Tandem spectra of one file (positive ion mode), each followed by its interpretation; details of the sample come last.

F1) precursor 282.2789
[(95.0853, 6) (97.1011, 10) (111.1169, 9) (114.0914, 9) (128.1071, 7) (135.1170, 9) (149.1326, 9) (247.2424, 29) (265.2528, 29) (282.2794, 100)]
Tentatively the lipid FA 18:1 amide (C18H35NO, [M+H]+). Confidence 0.50. Elutes at 7.8 min.
Fragment ions: m/z 95.0853 C7H11+ (loss of C11H25NO) | m/z 97.1011 C7H13+ (loss of C11H23NO) | m/z 111.1169 C8H15+ (loss of C10H21NO) | m/z 114.0914 C6H12NO+ (loss of C12H24) | m/z 128.1071 C7H14NO+ (loss of C11H22) | m/z 135.1170 C10H15+ (loss of C8H21NO) | m/z 149.1326 C11H17+ (loss of C7H19NO) | m/z 247.2424 C18H31+ (loss of H2O + NH3) | m/z 265.2528 C18H33O+ (loss of NH3) | m/z 282.2794 C18H36NO+ precursor

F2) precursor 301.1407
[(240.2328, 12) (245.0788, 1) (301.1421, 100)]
Composition C16H22NaO4+; not identified further. Another ion of the same compound would help confirm this. Elutes at 7.9 min.

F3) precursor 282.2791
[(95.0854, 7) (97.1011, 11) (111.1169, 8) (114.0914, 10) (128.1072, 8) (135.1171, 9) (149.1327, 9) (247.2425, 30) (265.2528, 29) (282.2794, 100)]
Tentatively the lipid FA 18:1 amide (C18H35NO, [M+H]+). Confidence 0.53. Elutes at 8.0 min.
Fragment ions: m/z 95.0854 C7H11+ (loss of C11H25NO) | m/z 97.1011 C7H13+ (loss of C11H23NO) | m/z 111.1169 C8H15+ (loss of C10H21NO) | m/z 114.0914 C6H12NO+ (loss of C12H24) | m/z 128.1072 C7H14NO+ (loss of C11H22) | m/z 135.1171 C10H15+ (loss of C8H21NO) | m/z 149.1327 C11H17+ (loss of C7H19NO) | m/z 247.2425 C18H31+ (loss of H2O + NH3) | m/z 265.2528 C18H33O+ (loss of NH3) | m/z 282.2794 C18H36NO+ precursor

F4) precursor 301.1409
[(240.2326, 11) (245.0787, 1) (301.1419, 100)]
Composition C16H22NaO4+; not identified further. Another ion of the same compound would help confirm this. Elutes at 8.1 min.

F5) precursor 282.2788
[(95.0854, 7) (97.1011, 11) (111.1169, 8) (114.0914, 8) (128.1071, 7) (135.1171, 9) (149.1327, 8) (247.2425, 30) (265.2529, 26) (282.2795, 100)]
Tentatively the lipid FA 18:1 amide (C18H35NO, [M+H]+). Confidence 0.50. Elutes at 8.2 min.
Fragment ions: m/z 95.0854 C7H11+ (loss of C11H25NO) | m/z 97.1011 C7H13+ (loss of C11H23NO) | m/z 111.1169 C8H15+ (loss of C10H21NO) | m/z 114.0914 C6H12NO+ (loss of C12H24) | m/z 128.1071 C7H14NO+ (loss of C11H22) | m/z 135.1171 C10H15+ (loss of C8H21NO) | m/z 149.1327 C11H17+ (loss of C7H19NO) | m/z 247.2425 C18H31+ (loss of H2O + NH3) | m/z 265.2529 C18H33O+ (loss of NH3) | m/z 282.2795 C18H36NO+ precursor

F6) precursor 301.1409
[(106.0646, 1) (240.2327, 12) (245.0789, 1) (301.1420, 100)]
Ion formula probably C16H22NaO4+. Elutes at 8.2 min.

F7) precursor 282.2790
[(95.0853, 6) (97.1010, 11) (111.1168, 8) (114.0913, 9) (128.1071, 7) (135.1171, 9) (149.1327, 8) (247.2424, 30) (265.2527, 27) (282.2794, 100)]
Tentatively the lipid FA 18:1 amide (C18H35NO, [M+H]+). Confidence 0.53. Elutes at 8.3 min.
Fragment ions: m/z 95.0853 C7H11+ (loss of C11H25NO) | m/z 97.1010 C7H13+ (loss of C11H23NO) | m/z 111.1168 C8H15+ (loss of C10H21NO) | m/z 114.0913 C6H12NO+ (loss of C12H24) | m/z 128.1071 C7H14NO+ (loss of C11H22) | m/z 135.1171 C10H15+ (loss of C8H21NO) | m/z 149.1327 C11H17+ (loss of C7H19NO) | m/z 247.2424 C18H31+ (loss of H2O + NH3) | m/z 265.2527 C18H33O+ (loss of NH3) | m/z 282.2794 C18H36NO+ precursor

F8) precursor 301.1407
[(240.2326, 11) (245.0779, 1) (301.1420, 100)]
Composition C16H22NaO4+; not identified further. Another ion of the same compound would help confirm this. Elutes at 8.4 min.

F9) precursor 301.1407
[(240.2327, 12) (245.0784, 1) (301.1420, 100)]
Composition C16H22NaO4+; not identified further. Another ion of the same compound would help confirm this. Elutes at 8.5 min.

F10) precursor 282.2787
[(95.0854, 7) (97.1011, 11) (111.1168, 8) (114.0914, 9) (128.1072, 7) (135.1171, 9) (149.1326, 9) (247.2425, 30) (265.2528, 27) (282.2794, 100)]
Tentatively the lipid FA 18:1 amide (C18H35NO, [M+H]+). Confidence 0.53. Elutes at 8.6 min.
Fragment ions: m/z 95.0854 C7H11+ (loss of C11H25NO) | m/z 97.1011 C7H13+ (loss of C11H23NO) | m/z 111.1168 C8H15+ (loss of C10H21NO) | m/z 114.0914 C6H12NO+ (loss of C12H24) | m/z 128.1072 C7H14NO+ (loss of C11H22) | m/z 135.1171 C10H15+ (loss of C8H21NO) | m/z 149.1326 C11H17+ (loss of C7H19NO) | m/z 247.2425 C18H31+ (loss of H2O + NH3) | m/z 265.2528 C18H33O+ (loss of NH3) | m/z 282.2794 C18H36NO+ precursor

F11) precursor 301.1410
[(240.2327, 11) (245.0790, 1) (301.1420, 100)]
Composition C16H22NaO4+; not identified further. Another ion of the same compound would help confirm this. Elutes at 8.6 min.

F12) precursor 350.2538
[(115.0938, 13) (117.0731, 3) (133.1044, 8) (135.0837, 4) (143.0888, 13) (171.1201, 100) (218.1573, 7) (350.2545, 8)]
Tentative formulas, best first: C18H40NOS2+ (79% of fragment height). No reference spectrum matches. Elutes at 8.7 min.

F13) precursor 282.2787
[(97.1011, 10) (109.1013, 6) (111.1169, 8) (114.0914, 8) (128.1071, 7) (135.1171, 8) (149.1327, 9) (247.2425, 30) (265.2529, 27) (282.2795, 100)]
Tentatively the lipid FA 18:1 amide (C18H35NO, [M+H]+). Confidence 0.50. Elutes at 8.8 min.
Fragment ions: m/z 97.1011 C7H13+ (loss of C11H23NO) | m/z 109.1013 C8H13+ (loss of C10H23NO) | m/z 111.1169 C8H15+ (loss of C10H21NO) | m/z 114.0914 C6H12NO+ (loss of C12H24) | m/z 128.1071 C7H14NO+ (loss of C11H22) | m/z 135.1171 C10H15+ (loss of C8H21NO) | m/z 149.1327 C11H17+ (loss of C7H19NO) | m/z 247.2425 C18H31+ (loss of H2O + NH3) | m/z 265.2529 C18H33O+ (loss of NH3) | m/z 282.2795 C18H36NO+ precursor

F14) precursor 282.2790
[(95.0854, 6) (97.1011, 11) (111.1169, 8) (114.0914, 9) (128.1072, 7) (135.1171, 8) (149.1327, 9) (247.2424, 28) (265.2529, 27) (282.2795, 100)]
Tentatively the lipid FA 18:1 amide (C18H35NO, [M+H]+). Confidence 0.53. Elutes at 8.9 min.
Fragment ions: m/z 95.0854 C7H11+ (loss of C11H25NO) | m/z 97.1011 C7H13+ (loss of C11H23NO) | m/z 111.1169 C8H15+ (loss of C10H21NO) | m/z 114.0914 C6H12NO+ (loss of C12H24) | m/z 128.1072 C7H14NO+ (loss of C11H22) | m/z 135.1171 C10H15+ (loss of C8H21NO) | m/z 149.1327 C11H17+ (loss of C7H19NO) | m/z 247.2424 C18H31+ (loss of H2O + NH3) | m/z 265.2529 C18H33O+ (loss of NH3) | m/z 282.2795 C18H36NO+ precursor

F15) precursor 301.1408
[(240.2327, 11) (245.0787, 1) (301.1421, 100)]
Ion formula probably C16H22NaO4+. A better scan would help confirm this. Elutes at 8.9 min.

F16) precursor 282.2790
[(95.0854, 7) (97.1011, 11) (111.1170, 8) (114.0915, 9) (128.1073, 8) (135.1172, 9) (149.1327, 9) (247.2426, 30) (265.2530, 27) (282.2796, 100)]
Tentatively the lipid FA 18:1 amide (C18H35NO, [M+H]+). Confidence 0.53. Elutes at 9.0 min.
Fragment ions: m/z 95.0854 C7H11+ (loss of C11H25NO) | m/z 97.1011 C7H13+ (loss of C11H23NO) | m/z 111.1170 C8H15+ (loss of C10H21NO) | m/z 114.0915 C6H12NO+ (loss of C12H24) | m/z 128.1073 C7H14NO+ (loss of C11H22) | m/z 135.1172 C10H15+ (loss of C8H21NO) | m/z 149.1327 C11H17+ (loss of C7H19NO) | m/z 247.2426 C18H31+ (loss of H2O + NH3) | m/z 265.2530 C18H33O+ (loss of NH3) | m/z 282.2796 C18H36NO+ precursor

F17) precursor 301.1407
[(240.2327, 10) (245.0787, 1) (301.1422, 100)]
Ion formula probably C16H22NaO4+. A better scan would help confirm this. Elutes at 9.1 min.

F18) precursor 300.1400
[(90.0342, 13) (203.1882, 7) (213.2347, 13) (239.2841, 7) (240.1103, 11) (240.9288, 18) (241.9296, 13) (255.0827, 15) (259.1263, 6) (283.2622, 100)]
Losses from the precursor: C2H7N to 255.0827. By mass alone: 90.0342 C6H4N+. Formula: undetermined. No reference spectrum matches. Elutes at 9.1 min.

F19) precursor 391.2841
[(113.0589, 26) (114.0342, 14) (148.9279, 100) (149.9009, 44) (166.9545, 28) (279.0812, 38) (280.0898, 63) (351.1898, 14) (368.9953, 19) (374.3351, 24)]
Ion formula probably C24H39O4+. Some main peaks are unassigned, so the spectrum may be mixed. Elutes at 9.1 min.

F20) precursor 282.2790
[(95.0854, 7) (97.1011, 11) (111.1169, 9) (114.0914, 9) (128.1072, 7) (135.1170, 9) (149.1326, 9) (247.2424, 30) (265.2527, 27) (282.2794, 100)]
Tentatively the lipid FA 18:1 amide (C18H35NO, [M+H]+). Confidence 0.50. Elutes at 9.2 min.
Fragment ions: m/z 95.0854 C7H11+ (loss of C11H25NO) | m/z 97.1011 C7H13+ (loss of C11H23NO) | m/z 111.1169 C8H15+ (loss of C10H21NO) | m/z 114.0914 C6H12NO+ (loss of C12H24) | m/z 128.1072 C7H14NO+ (loss of C11H22) | m/z 135.1170 C10H15+ (loss of C8H21NO) | m/z 149.1326 C11H17+ (loss of C7H19NO) | m/z 247.2424 C18H31+ (loss of H2O + NH3) | m/z 265.2527 C18H33O+ (loss of NH3) | m/z 282.2794 C18H36NO+ precursor

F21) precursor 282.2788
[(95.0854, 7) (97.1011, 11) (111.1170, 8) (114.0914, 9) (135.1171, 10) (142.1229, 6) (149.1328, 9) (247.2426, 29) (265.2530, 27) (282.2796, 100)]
Tentatively the lipid FA 18:1 amide (C18H35NO, [M+H]+). Confidence 0.53. Elutes at 9.3 min.
Fragment ions: m/z 95.0854 C7H11+ (loss of C11H25NO) | m/z 97.1011 C7H13+ (loss of C11H23NO) | m/z 111.1170 C8H15+ (loss of C10H21NO) | m/z 114.0914 C6H12NO+ (loss of C12H24) | m/z 135.1171 C10H15+ (loss of C8H21NO) | m/z 142.1229 C8H16NO+ (loss of C10H20) | m/z 149.1328 C11H17+ (loss of C7H19NO) | m/z 247.2426 C18H31+ (loss of H2O + NH3) | m/z 265.2530 C18H33O+ (loss of NH3) | m/z 282.2796 C18H36NO+ precursor

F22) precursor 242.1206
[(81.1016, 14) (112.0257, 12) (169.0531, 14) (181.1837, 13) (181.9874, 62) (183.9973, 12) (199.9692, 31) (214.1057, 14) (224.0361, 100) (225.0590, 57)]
Ion formula probably C12H20NO2S+. A better scan would help confirm this. Some main peaks are unassigned, so the spectrum may be mixed. Elutes at 9.4 min.

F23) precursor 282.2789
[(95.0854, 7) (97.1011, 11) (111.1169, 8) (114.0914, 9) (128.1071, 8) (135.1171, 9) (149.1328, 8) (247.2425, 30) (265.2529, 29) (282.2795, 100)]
Tentatively the lipid FA 18:1 amide (C18H35NO, [M+H]+). Confidence 0.53. Elutes at 9.4 min.
Fragment ions: m/z 95.0854 C7H11+ (loss of C11H25NO) | m/z 97.1011 C7H13+ (loss of C11H23NO) | m/z 111.1169 C8H15+ (loss of C10H21NO) | m/z 114.0914 C6H12NO+ (loss of C12H24) | m/z 128.1071 C7H14NO+ (loss of C11H22) | m/z 135.1171 C10H15+ (loss of C8H21NO) | m/z 149.1328 C11H17+ (loss of C7H19NO) | m/z 247.2425 C18H31+ (loss of H2O + NH3) | m/z 265.2529 C18H33O+ (loss of NH3) | m/z 282.2795 C18H36NO+ precursor

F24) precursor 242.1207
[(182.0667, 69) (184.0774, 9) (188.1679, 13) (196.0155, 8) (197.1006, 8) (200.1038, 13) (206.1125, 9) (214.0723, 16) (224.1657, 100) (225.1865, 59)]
Ion formula probably C12H20NO2S+. A better scan would help confirm this. Some main peaks are unassigned, so the spectrum may be mixed. Elutes at 9.5 min.

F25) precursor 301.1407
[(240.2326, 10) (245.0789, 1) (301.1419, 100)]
Ion formula probably C16H22NaO4+. A better scan would help confirm this. Elutes at 9.5 min.

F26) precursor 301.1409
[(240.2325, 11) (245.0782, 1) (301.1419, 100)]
Composition C16H22NaO4+; not identified further. Another ion of the same compound would help confirm this. Elutes at 9.7 min.

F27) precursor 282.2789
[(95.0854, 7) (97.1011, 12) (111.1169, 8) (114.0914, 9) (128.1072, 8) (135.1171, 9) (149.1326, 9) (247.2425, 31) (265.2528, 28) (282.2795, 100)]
Tentatively the lipid FA 18:1 amide (C18H35NO, [M+H]+). Confidence 0.53. Elutes at 9.8 min.
Fragment ions: m/z 95.0854 C7H11+ (loss of C11H25NO) | m/z 97.1011 C7H13+ (loss of C11H23NO) | m/z 111.1169 C8H15+ (loss of C10H21NO) | m/z 114.0914 C6H12NO+ (loss of C12H24) | m/z 128.1072 C7H14NO+ (loss of C11H22) | m/z 135.1171 C10H15+ (loss of C8H21NO) | m/z 149.1326 C11H17+ (loss of C7H19NO) | m/z 247.2425 C18H31+ (loss of H2O + NH3) | m/z 265.2528 C18H33O+ (loss of NH3) | m/z 282.2795 C18H36NO+ precursor

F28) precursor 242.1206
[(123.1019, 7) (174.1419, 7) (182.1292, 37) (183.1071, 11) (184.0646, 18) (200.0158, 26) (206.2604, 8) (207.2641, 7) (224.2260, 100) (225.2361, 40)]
Ion formula probably C12H20NO2S+. A better scan would help confirm this. Some main peaks are unassigned, so the spectrum may be mixed. Elutes at 9.8 min.

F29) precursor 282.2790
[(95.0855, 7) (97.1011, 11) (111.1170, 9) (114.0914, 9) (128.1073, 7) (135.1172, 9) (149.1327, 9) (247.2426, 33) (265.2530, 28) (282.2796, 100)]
Tentatively the lipid FA 18:1 amide (C18H35NO, [M+H]+). Confidence 0.53. Elutes at 9.9 min.
Fragment ions: m/z 95.0855 C7H11+ (loss of C11H25NO) | m/z 97.1011 C7H13+ (loss of C11H23NO) | m/z 111.1170 C8H15+ (loss of C10H21NO) | m/z 114.0914 C6H12NO+ (loss of C12H24) | m/z 128.1073 C7H14NO+ (loss of C11H22) | m/z 135.1172 C10H15+ (loss of C8H21NO) | m/z 149.1327 C11H17+ (loss of C7H19NO) | m/z 247.2426 C18H31+ (loss of H2O + NH3) | m/z 265.2530 C18H33O+ (loss of NH3) | m/z 282.2796 C18H36NO+ precursor

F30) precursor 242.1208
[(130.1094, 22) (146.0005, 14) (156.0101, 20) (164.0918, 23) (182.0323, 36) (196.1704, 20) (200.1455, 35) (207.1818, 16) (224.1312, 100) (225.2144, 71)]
Ion formula probably C12H20NO2S+. A better scan would help confirm this. Some main peaks are unassigned, so the spectrum may be mixed. Elutes at 9.9 min.

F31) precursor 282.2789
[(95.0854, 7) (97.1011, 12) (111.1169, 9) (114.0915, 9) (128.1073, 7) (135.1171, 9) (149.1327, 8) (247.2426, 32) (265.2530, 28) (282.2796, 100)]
Tentatively the lipid FA 18:1 amide (C18H35NO, [M+H]+). Confidence 0.53. Elutes at 10.0 min.
Fragment ions: m/z 95.0854 C7H11+ (loss of C11H25NO) | m/z 97.1011 C7H13+ (loss of C11H23NO) | m/z 111.1169 C8H15+ (loss of C10H21NO) | m/z 114.0915 C6H12NO+ (loss of C12H24) | m/z 128.1073 C7H14NO+ (loss of C11H22) | m/z 135.1171 C10H15+ (loss of C8H21NO) | m/z 149.1327 C11H17+ (loss of C7H19NO) | m/z 247.2426 C18H31+ (loss of H2O + NH3) | m/z 265.2530 C18H33O+ (loss of NH3) | m/z 282.2796 C18H36NO+ precursor

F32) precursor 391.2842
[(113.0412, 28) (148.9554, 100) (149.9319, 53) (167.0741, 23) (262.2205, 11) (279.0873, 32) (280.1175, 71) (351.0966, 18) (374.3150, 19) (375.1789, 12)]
Ion formula probably C24H39O4+. A better scan would help confirm this. Some main peaks are unassigned, so the spectrum may be mixed. Elutes at 10.2 min.

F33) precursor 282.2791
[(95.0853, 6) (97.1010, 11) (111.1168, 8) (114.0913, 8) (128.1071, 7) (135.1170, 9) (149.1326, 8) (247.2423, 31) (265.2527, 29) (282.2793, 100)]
Tentatively the lipid FA 18:1 amide (C18H35NO, [M+H]+). Confidence 0.53. Elutes at 10.2 min.
Fragment ions: m/z 95.0853 C7H11+ (loss of C11H25NO) | m/z 97.1010 C7H13+ (loss of C11H23NO) | m/z 111.1168 C8H15+ (loss of C10H21NO) | m/z 114.0913 C6H12NO+ (loss of C12H24) | m/z 128.1071 C7H14NO+ (loss of C11H22) | m/z 135.1170 C10H15+ (loss of C8H21NO) | m/z 149.1326 C11H17+ (loss of C7H19NO) | m/z 247.2423 C18H31+ (loss of H2O + NH3) | m/z 265.2527 C18H33O+ (loss of NH3) | m/z 282.2793 C18H36NO+ precursor

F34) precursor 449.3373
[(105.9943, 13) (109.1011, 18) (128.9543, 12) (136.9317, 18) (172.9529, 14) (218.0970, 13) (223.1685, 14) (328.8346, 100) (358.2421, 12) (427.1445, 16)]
Ion formula probably C26H45N2O4+. A better scan would help confirm this. Elutes at 10.2 min.

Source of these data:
MS platform: LTQ Velos ETD
Sample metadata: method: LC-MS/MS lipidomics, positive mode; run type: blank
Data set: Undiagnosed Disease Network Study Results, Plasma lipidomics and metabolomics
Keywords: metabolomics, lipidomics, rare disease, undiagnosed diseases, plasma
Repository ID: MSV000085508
